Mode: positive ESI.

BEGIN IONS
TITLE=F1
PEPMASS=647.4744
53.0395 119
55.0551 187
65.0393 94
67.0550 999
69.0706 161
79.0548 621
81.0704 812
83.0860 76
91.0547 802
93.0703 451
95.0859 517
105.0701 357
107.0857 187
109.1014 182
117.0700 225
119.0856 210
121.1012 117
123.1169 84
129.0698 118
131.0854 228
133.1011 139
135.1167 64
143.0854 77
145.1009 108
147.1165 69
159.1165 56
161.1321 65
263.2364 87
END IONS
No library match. Formula candidates: C35H67O10+ (100% of fragment height); C34H68N2O7P+ (100% of fragment height). By mass alone: 159.1165 C12H15+, 147.1165 C11H15+, 145.1009 C11H13+, 143.0854 C11H11+, 135.1167 C10H15+, 133.1011 C10H13+, 131.0854 C10H11+, 129.0698 C10H9+, 123.1169 C9H15+, 121.1012 C9H13+, 119.0856 C9H11+, 117.0700 C9H9+, 109.1014 C8H13+, 107.0857 C8H11+, 105.0701 C8H9+, 95.0859 C7H11+, 93.0703 C7H9+, 91.0547 C7H7+, 83.0860 C6H11+, 81.0704 C6H9+, 79.0548 C6H7+, 69.0706 C5H9+, 67.0550 C5H7+, 65.0393 C5H5+, 55.0551 C4H7+, 53.0395 C4H5+. The spectrum may be mixed. Retention time: 340 s. Energy setting: 40.

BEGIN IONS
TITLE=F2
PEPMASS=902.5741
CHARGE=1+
67.0550 174 C5H7+
69.0705 99 C5H9+
71.0861 93 C5H11+
79.0548 135 C6H7+
81.0704 141 C6H9+
91.0547 234 C7H7+
95.0862 139 C7H11+
119.0861 97 C9H11+
140.0749 76
263.7871 84
341.3053 284 C21H41O3+
625.5171 999
635.7527 102
727.3845 100
754.5070 95 C41H73NO9P+
END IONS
C47H85NO13P+; most likely C47H81O13P as [M+NH4]+. No structure assigned. Class: Glycerophospholipids. Retention time: 341 s. Energy setting: 40.

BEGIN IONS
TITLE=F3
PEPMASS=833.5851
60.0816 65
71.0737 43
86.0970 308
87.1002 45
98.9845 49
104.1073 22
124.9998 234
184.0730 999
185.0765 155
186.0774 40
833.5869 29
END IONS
Probably PC 40:7, C48H82NO8P, as [M+H]+. The selected precursor is its M+1 isotope peak. Retention time: 342 s. Energy setting: 40.

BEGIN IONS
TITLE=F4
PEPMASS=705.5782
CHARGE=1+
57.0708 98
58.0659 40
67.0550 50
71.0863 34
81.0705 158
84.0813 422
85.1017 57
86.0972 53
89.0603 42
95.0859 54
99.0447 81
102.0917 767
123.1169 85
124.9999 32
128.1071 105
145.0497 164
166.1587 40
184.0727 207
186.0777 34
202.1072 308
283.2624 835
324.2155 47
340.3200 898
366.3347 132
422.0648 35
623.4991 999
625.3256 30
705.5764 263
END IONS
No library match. Formula: undetermined. By mass alone: 123.1169 C9H15+, 99.0447 C5H7O2+, 95.0859 C7H11+, 86.0972 C5H12N+, 85.1017 C6H13+, 84.0813 C5H10N+, 81.0705 C6H9+, 67.0550 C5H7+, 57.0708 C4H9+. Retention time: 365 s. Energy setting: 40.

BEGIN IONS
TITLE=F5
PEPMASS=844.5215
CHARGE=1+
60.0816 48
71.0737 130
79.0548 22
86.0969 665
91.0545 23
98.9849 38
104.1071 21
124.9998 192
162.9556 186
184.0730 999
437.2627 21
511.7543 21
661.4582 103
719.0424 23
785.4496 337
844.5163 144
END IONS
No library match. Formula: undetermined. Mass differences fit C3H9N to 785.4496. By mass alone: 86.0969 C5H12N+. Retention time: 375 s. Energy setting: 40.

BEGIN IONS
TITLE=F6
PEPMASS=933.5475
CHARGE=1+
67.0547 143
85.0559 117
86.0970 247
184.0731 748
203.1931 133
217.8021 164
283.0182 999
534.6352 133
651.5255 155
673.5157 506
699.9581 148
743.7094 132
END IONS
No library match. Formula: undetermined. By mass alone: 86.0970 C5H12N+, 67.0547 C5H7+. Retention time: 375 s. Energy setting: 40.

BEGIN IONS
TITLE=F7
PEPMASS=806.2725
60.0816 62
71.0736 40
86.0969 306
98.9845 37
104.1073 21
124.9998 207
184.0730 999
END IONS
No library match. Formula: undetermined. By mass alone: 86.0969 C5H12N+, 60.0816 C3H10N+. The spectrum may be mixed. Retention time: 380 s. Energy setting: 40.

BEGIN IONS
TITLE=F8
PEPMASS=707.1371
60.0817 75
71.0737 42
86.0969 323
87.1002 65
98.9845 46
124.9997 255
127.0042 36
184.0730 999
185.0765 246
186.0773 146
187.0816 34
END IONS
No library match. Formula: undetermined. By mass alone: 86.0969 C5H12N+, 60.0817 C3H10N+. Retention time: 380 s. Energy setting: 40.

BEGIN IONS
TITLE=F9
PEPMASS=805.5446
76.0884 655
164.0638 769
184.0732 935 C5H15NO4P+
202.1032 749
256.7554 999
582.4692 773
END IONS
Ion formula probably C45H78N2O8P+. Another ion of the same compound would help confirm this. The spectrum may be mixed. Retention time: 381 s. Energy setting: 40.

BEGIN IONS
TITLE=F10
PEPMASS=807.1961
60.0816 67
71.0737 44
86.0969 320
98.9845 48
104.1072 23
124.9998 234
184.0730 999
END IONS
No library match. Formula: undetermined. By mass alone: 86.0969 C5H12N+, 60.0816 C3H10N+. The spectrum may be mixed. Retention time: 382 s. Energy setting: 40.

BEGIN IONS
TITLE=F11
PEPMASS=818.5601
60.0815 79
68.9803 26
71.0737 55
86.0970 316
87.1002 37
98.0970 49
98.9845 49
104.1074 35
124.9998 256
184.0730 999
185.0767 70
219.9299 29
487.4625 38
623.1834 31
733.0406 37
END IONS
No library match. Formula: undetermined. By mass alone: 86.0970 C5H12N+, 60.0815 C3H10N+. Retention time: 382 s. Energy setting: 40.

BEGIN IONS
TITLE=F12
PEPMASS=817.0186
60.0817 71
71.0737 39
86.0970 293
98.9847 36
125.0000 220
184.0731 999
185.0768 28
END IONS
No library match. Formula: undetermined. By mass alone: 86.0970 C5H12N+, 60.0817 C3H10N+. Retention time: 382 s. Energy setting: 40.

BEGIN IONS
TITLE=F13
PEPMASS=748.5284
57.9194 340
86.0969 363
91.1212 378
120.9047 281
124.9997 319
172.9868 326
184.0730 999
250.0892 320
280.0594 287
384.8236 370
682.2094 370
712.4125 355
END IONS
Ion formula probably C43H75NO7P+. Retention time: 382 s. Energy setting: 40.

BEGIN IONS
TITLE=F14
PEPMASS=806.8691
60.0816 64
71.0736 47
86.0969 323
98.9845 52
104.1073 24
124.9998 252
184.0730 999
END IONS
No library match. Formula: undetermined. By mass alone: 86.0969 C5H12N+, 60.0816 C3H10N+. The spectrum may be mixed. Retention time: 385 s. Energy setting: 40.

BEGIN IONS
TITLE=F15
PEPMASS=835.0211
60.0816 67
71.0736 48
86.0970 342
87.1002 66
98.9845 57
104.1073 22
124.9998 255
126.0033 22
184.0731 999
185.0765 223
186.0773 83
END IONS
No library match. Formula: undetermined. By mass alone: 86.0970 C5H12N+, 60.0816 C3H10N+. The spectrum may be mixed. Retention time: 385 s. Energy setting: 40.

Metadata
Species: Mus musculus
Mass spectrometer: Thermo Q Exactive Plus Orbitrap
Sample metadata: genotype: Fgf21 floxed control (wild type); treatment: sham surgery (control); material: heart; method: positive ion mode, reversed phase C18; time: 2 weeks post-surgery; surgery: Sham
Dataset: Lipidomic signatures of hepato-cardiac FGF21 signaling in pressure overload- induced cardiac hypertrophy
